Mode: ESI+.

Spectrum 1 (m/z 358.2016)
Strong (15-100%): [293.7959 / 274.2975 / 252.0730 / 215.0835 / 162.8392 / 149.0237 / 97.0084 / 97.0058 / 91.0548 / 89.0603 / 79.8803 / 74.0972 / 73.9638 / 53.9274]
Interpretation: Tentative composition C21H28NO4+. This scan alone may not settle the call. Some main peaks are unassigned, so the spectrum may be mixed. RT 1964 s. Energy setting: 27.5.

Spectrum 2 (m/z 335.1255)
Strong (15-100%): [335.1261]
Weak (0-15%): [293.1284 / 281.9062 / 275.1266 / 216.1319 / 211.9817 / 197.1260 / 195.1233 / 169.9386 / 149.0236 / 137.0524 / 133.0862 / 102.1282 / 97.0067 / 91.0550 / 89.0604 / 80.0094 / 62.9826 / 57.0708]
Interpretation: The ion is C19H20NaO4+. Another ion of the same compound would help confirm this. RT 1956 s. Energy setting: 27.5.

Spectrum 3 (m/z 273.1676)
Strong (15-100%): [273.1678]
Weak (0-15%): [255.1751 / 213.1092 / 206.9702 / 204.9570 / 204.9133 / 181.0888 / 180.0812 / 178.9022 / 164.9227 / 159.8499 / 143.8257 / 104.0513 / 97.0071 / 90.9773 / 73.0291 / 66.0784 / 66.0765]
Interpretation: The ion is C12H26NaO5+. Another ion of the same compound would help confirm this. RT 1964 s. Energy setting: 27.5.

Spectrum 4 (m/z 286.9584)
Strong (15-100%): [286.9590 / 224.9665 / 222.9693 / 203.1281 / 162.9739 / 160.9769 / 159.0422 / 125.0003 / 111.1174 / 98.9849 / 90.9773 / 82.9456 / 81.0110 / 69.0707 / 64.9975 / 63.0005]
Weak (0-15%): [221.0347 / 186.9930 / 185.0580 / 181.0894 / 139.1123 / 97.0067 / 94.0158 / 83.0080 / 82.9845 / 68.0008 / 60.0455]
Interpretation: [M+H]+ of C6H12Cl3O4P: Tris(2-chloroethyl) phosphate, O=P(OCCCl)(OCCCl)OCCCl. The selected precursor is its M+2 isotope peak. RT 1958 s. Energy setting: 27.5.

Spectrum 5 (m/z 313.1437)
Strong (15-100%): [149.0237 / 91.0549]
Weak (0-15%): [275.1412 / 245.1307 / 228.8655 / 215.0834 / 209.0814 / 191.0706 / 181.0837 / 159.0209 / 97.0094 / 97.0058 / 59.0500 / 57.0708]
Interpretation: [M+H]+ of C19H20O4; probably Benzyl butyl phthalate, CCCCOC(=O)c1ccccc1C(=O)OCc1ccccc1 or a near isomer. RT 1959 s. Energy setting: 27.5.
Structure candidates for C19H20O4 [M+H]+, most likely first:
  Benzyl butyl phthalate, CCCCOC(=O)c1ccccc1C(=O)OCc1ccccc1: 0.83
  not listed: 0.17
Peak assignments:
  209.0814 = C11H13O4+ (loss of C8H8)
  149.0237 = C8H5O3+ (loss of C11H16O)
  91.0549 = C7H7+

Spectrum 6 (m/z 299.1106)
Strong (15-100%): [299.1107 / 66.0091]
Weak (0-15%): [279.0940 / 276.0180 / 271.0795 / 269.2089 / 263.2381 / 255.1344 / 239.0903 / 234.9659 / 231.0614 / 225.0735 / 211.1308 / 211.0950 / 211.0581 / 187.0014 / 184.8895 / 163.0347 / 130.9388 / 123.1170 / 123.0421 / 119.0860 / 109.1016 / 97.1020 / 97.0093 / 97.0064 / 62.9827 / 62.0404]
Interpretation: The ion is C12H20NaO7+. This scan alone may not settle the call. RT 1954 s. Energy setting: 27.5.

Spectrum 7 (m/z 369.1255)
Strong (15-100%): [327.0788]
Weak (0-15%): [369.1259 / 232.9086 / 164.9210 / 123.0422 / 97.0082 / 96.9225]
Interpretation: Tentatively 2-Isopropylphenyl diphenyl phosphate, CC(C)c1ccccc1OP(=O)(Oc1ccccc1)Oc1ccccc1 (C21H21O4P, [M+H]+). RT 1954 s. Energy setting: 27.5.
Structure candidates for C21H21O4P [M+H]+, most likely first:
  2-Isopropylphenyl diphenyl phosphate, CC(C)c1ccccc1OP(=O)(Oc1ccccc1)Oc1ccccc1: 0.56
  diphenyl (4-propan-2-ylphenyl) phosphate, CC(C)c1ccc(OP(=O)(Oc2ccccc2)Oc2ccccc2)cc1: 0.16
  not listed: 0.28
Peak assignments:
  369.1259 = C21H22O4P+ precursor
  327.0788 = C18H16O4P+ (loss of C3H6)

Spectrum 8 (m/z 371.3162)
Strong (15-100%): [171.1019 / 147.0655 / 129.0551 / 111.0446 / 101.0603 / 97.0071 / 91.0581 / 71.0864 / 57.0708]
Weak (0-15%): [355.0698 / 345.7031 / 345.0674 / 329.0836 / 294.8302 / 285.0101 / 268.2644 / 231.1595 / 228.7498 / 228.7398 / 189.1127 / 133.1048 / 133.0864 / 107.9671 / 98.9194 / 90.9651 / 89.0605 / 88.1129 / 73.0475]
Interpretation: Likely Di(2-ethylhexyl) adipate, CCCCC(CC)COC(=O)CCCCC(=O)OCC(CC)CCCC (C22H42O4, [M+H]+). RT 1954 s. Energy setting: 27.5.
Structure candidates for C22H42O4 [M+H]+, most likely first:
  Di(2-ethylhexyl) adipate, CCCCC(CC)COC(=O)CCCCC(=O)OCC(CC)CCCC: 0.86
  not listed: 0.14
Peak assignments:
  231.1595 = C12H23O4+ (loss of C10H20)
  189.1127 = C9H17O4+ (loss of C13H26)
  171.1019 = C9H15O3+
  147.0655 = C6H11O4+
  129.0551 = C6H9O3+
  111.0446 = C6H7O2+
  101.0603 = C5H9O2+
  71.0864 = C5H11+
  57.0708 = C4H9+

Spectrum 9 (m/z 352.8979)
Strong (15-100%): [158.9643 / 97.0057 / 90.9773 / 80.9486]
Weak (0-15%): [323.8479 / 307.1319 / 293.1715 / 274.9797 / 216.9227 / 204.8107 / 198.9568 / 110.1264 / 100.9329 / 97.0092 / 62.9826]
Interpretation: Likely inorganic or metal-containing ion. RT 1963 s. Energy setting: 27.5.

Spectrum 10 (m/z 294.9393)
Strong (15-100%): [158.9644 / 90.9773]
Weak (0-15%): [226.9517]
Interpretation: Likely inorganic or metal-containing ion. RT 1963 s. Energy setting: 27.5.

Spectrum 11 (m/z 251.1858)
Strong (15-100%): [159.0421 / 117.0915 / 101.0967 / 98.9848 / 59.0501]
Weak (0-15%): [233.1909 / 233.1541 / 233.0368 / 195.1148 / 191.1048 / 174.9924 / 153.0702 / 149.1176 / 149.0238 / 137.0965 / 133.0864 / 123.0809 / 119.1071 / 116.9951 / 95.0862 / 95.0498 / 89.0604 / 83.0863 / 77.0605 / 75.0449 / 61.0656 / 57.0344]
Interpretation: C12H27O5+; most likely C12H26O5 as [M+H]+. No structure assigned. The spectrum may be mixed. RT 1954 s. Energy setting: 27.5.

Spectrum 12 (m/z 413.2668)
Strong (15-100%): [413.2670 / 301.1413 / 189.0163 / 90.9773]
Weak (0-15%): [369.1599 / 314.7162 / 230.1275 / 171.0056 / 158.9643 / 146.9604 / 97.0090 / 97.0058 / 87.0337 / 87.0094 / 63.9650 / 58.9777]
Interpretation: Tentatively Diisooctyl phthalate, CC(C)CCCCCOC(=O)c1ccccc1C(=O)OCCCCCC(C)C or a related isomer (C24H38O4, [M+Na]+). Class: Benzene and substituted derivatives. RT 1962 s. Energy setting: 27.5.
Structure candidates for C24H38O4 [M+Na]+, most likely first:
  Dioctyl Phthalate, CCCCCCCCOC(=O)c1ccccc1C(=O)OCCCCCCCC: 0.30
  Diisooctyl phthalate, CC(C)CCCCCOC(=O)c1ccccc1C(=O)OCCCCCC(C)C: 0.21
  CCCCCCC(C)OC(=O)c1ccccc1C(=O)OC(C)CCCCCC: 0.05
  not listed: 0.44
Peak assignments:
  413.2670 = C24H38NaO4+ precursor
  301.1413 = C16H22NaO4+ (loss of C8H16)
  230.1275 = C13H19NaO2+•
  189.0163 = C8H6NaO4+

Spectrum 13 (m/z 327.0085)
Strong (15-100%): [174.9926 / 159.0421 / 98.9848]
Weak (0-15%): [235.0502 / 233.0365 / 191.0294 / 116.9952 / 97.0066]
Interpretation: Tentative composition C9H19Cl3O4P+. RT 1959 s. Energy setting: 27.5.

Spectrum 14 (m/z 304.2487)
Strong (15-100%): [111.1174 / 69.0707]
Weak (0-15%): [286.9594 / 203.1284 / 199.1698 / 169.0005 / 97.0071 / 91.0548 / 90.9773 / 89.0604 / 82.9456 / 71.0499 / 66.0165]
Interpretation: Likely 2,2,4-Trimethyl-1,3-pentadienol diisobutyrate, CC(C)C(=O)OCC(C)(C)C(OC(=O)C(C)C)C(C)C (C16H30O4, [M+NH4]+). RT 1954 s. Energy setting: 27.5.
Structure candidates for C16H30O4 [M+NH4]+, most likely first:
  2,2,4-Trimethyl-1,3-pentadienol diisobutyrate, CC(C)C(=O)OCC(C)(C)C(OC(=O)C(C)C)C(C)C: 0.87
  (3-butanoyloxy-2,2,4-trimethylpentyl) butanoate, CCCC(=O)OCC(C)(C)C(OC(=O)CCC)C(C)C: 0.04
  not listed: 0.09
Peak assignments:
  199.1698 = C12H23O2+ (loss of C4H11NO2)
  111.1174 = C8H15+ (loss of C8H19NO4)
  69.0707 = C5H9+

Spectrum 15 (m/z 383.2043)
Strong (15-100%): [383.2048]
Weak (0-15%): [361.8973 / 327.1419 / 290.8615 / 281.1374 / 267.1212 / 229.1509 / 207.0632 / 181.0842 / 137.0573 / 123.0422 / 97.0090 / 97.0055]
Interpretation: Likely Tributyl citrate, CCCCOC(=O)CC(O)(CC(=O)OCCCC)C(=O)OCCCC (C18H32O7, [M+Na]+). RT 1957 s. Energy setting: 27.5.
Structure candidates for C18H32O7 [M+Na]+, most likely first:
  Tributyl citrate, CCCCOC(=O)CC(O)(CC(=O)OCCCC)C(=O)OCCCC: 0.83
  tris(2-methylpropyl) 2-hydroxypropane-1,2,3-tricarboxylate, CC(C)COC(=O)CC(O)(CC(=O)OCC(C)C)C(=O)OCC(C)C: 0.05
  not listed: 0.12
Peak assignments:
  383.2048 = C18H32NaO7+ precursor
  327.1419 = C14H24NaO7+ (loss of C4H8)
  281.1374 = C13H22NaO5+ (loss of C5H10O2)
  267.1212 = C12H20NaO5+ (loss of C6H12O2)
  207.0632 = C9H12NaO4+ (loss of C9H20O3)
  181.0842 = C8H14NaO3+
  137.0573 = C6H10NaO2+
  123.0422 = C5H8NaO2+

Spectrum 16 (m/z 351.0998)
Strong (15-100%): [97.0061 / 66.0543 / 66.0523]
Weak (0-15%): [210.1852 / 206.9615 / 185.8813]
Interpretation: Tentative composition C19H20KO4+. Another ion of the same compound would help confirm this. Some main peaks are unassigned, so the spectrum may be mixed. RT 1964 s. Energy setting: 27.5.

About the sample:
MS platform: Thermo Q Exactive Orbitrap
This injection: run type: blank; method: ACN phase; reversed phase C18; positive mode
Data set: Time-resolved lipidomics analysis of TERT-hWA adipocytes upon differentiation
